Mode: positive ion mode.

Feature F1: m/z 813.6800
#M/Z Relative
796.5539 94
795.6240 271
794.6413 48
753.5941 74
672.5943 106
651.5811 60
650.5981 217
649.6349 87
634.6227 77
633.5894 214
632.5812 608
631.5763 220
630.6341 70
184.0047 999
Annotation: Ion formula probably C47H94N2O6P+. A better scan would help confirm this. RT = 24.1 min

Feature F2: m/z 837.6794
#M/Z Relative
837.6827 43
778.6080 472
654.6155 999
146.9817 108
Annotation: Main product ions: 778.6080 C44H86NNaO6P+, 146.9817 C2H5NaO4P+. Likely the lipid SM 42:1;O2 (C47H95N2O6P, [M+Na]+). RT = 24.2 min

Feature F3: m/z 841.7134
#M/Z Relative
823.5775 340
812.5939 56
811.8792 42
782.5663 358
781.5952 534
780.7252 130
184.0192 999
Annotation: Ion formula C49H98N2O6P+; adduct and structure open. A better scan would help confirm this. Some main peaks are unassigned, so the spectrum may be mixed. RT = 24.3 min

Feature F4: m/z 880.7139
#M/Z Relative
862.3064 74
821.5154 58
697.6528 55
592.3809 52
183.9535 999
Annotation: Ion formula probably C52H99NO7P+. A better scan would help confirm this. Some main peaks are unassigned, so the spectrum may be mixed. RT = 24.3 min

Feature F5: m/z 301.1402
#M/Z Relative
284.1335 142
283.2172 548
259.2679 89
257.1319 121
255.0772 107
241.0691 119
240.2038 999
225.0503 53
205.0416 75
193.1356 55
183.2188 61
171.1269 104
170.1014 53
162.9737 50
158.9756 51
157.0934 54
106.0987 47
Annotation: Ion formula C16H22NaO4+; adduct and structure open. This ion alone may not settle the call. RT = 24.3 min

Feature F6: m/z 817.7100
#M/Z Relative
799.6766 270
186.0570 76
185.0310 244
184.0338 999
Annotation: Ion formula probably C47H98N2O6P+. A better scan would help confirm this. Some main peaks are unassigned, so the spectrum may be mixed. RT = 24.4 min

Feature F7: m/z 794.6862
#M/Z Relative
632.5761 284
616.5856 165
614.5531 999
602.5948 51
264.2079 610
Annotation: Ion formula C48H92NO7+; adduct and structure open. Likely class: Sphingolipids. A better scan would help confirm this. RT = 24.4 min

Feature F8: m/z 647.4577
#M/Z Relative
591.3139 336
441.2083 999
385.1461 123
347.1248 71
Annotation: Ion formula C42H64O3P+; adduct and structure open. A better scan would help confirm this. RT = 24.5 min

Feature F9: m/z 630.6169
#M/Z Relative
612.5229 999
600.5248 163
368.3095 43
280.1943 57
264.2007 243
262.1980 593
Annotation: Ion formula C42H80NO2+; adduct and structure open. A better scan would help confirm this. Some main peaks are unassigned, so the spectrum may be mixed. RT = 24.5 min

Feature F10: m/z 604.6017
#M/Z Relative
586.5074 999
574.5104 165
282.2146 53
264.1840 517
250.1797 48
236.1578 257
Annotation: Ion formula C40H78NO2+; adduct and structure open. A better scan would help confirm this. Some main peaks are unassigned, so the spectrum may be mixed. RT = 24.6 min

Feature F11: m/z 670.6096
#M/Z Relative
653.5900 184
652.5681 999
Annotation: Ion formula probably C42H81NNaO3+. This ion alone may not settle the call. RT = 24.6 min

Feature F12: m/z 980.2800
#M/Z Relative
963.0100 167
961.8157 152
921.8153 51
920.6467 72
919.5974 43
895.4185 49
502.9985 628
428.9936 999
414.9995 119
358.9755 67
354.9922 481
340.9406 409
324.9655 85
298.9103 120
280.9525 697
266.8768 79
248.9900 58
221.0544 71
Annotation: Likely siloxane background ion. A better scan would help confirm this. RT = 24.6 min

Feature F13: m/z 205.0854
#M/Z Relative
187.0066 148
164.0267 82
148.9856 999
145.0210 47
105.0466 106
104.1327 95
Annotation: Ion formula probably C12H13O3+. A better scan would help confirm this. Some main peaks are unassigned, so the spectrum may be mixed. RT = 24.7 min

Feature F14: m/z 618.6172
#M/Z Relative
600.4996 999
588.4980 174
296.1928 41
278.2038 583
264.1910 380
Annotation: Ion formula C41H80NO2+; adduct and structure open. A better scan would help confirm this. Some main peaks are unassigned, so the spectrum may be mixed. RT = 24.7 min

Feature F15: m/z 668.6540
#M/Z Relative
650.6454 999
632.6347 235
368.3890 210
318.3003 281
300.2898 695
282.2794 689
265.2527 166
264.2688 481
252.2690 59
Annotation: Fragment formulas: 650.6454 C42H84NO3+, 300.2898 C18H38NO2+. Likely the lipid Cer 42:0;O3 (C42H85NO4, [M+H]+). RT = 24.8 min

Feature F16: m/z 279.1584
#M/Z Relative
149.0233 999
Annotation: Likely formula C16H22O4 ([M+H]+, ion C16H23O4+). Likely class: Benzene and substituted derivatives. RT = 24.8 min.
Structure candidates for C16H22O4 [M+H]+, most likely first: Dibutyl phthalate, CCCCOC(=O)c1ccccc1C(=O)OCCCC 0.27; Octyl hydrogen phthalate, CCCCCCCCOC(=O)c1ccccc1C(=O)O 0.07; Diisobutyl phthalate, CC(C)COC(=O)c1ccccc1C(=O)OCC(C)C 0.07; something else 0.59

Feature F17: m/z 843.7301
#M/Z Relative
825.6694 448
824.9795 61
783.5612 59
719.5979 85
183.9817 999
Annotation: Ion formula probably C49H100N2O6P+. A better scan would help confirm this. Some main peaks are unassigned, so the spectrum may be mixed. RT = 24.9 min

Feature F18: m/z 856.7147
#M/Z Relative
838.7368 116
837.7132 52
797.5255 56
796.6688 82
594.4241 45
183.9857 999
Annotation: Ion formula probably C50H99NO7P+. A better scan would help confirm this. Some main peaks are unassigned, so the spectrum may be mixed. RT = 25.0 min

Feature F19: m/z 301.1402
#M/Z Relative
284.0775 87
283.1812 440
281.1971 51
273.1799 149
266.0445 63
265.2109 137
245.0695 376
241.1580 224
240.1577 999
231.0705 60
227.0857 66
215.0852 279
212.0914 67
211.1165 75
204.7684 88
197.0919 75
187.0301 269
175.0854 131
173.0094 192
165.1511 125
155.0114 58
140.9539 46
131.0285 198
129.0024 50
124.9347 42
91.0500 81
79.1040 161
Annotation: Ion formula C16H22NaO4+; adduct and structure open. This ion alone may not settle the call. RT = 25.0 min

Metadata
Sample origin: Homo sapiens
Acquired on: LTQ Velos ETD
Study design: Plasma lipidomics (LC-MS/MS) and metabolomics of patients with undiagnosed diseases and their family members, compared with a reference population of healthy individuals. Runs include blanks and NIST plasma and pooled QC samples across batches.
Material: blood plasma
Clinical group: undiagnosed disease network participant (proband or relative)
Method: LC-MS/MS lipidomics, positive mode
Dataset: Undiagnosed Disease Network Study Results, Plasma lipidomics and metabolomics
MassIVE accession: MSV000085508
